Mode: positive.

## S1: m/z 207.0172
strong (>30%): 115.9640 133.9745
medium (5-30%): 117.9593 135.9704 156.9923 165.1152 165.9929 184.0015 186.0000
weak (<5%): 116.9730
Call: Likely inorganic or metal-containing ion. (p = 0.80). Elutes at 5.6 min.

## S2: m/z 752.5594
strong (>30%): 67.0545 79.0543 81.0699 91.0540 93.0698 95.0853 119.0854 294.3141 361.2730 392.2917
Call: Tentative composition C43H79NO7P+. This scan alone may not settle the call. (p = 0.89). Elutes at 5.6 min.

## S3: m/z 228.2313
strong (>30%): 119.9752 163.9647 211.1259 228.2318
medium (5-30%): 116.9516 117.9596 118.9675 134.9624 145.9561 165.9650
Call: Likely inorganic or metal-containing ion. (p = 0.80). Elutes at 5.6 min.

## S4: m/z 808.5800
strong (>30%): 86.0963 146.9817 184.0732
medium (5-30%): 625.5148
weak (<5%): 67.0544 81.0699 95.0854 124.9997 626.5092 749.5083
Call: Assigned ions: 146.9817 C2H5NaO4P+, 95.0854 C7H11+, 86.0963 C5H12N+. Tentative composition C44H84NNaO8P+. (p = 0.52). Elutes at 5.6 min.

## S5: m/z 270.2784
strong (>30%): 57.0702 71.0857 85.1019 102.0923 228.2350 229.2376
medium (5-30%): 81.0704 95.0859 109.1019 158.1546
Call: Low-mass fragments fit 158.1546 C9H20NO+, 102.0923 C5H12NO+, 85.1019 C6H13+, 71.0857 C5H11+, 57.0702 C4H9+. Formula candidates: C17H36NO+, score 0.83. The first would be C17H35NO as [M+H]+. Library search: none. Elutes at 5.6 min.

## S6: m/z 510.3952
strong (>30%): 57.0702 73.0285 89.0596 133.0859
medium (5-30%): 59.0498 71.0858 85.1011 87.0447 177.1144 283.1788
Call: Low-mass fragments fit 89.0596 C4H9O2+, 87.0447 C4H7O2+, 85.1011 C6H13+, 73.0285 C3H5O2+, 71.0858 C5H11+, 59.0498 C3H7O+, 57.0702 C4H9+. Formula: undetermined. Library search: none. Elutes at 5.7 min.

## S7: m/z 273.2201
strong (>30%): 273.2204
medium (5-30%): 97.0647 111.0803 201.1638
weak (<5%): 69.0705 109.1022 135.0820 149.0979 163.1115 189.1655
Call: Assigned ions: 201.1638 C15H21+, 163.1115 C11H15O+, 111.0803 C7H11O+, 97.0647 C6H9O+. Ion C19H29O+, likely [M+H]+ of C19H28O; structure open. (p = 0.88). Elutes at 5.7 min.

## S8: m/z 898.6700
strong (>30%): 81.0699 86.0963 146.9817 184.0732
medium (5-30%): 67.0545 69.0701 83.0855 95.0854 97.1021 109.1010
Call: Low-mass fragments fit 109.1010 C8H13+, 97.1021 C7H13+, 95.0854 C7H11+, 86.0963 C5H12N+, 83.0855 C6H11+, 81.0699 C6H9+, 69.0701 C5H9+, 67.0545 C5H7+. Formula: undetermined. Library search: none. Elutes at 5.7 min.

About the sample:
Mass spectrometer: Q Exactive
Study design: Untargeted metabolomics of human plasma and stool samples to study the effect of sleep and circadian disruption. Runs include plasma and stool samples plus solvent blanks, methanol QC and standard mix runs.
Method: C18 RP-UHPLC, positive mode, Q Exactive
Run type: blank
Title: ONR HumanStudy
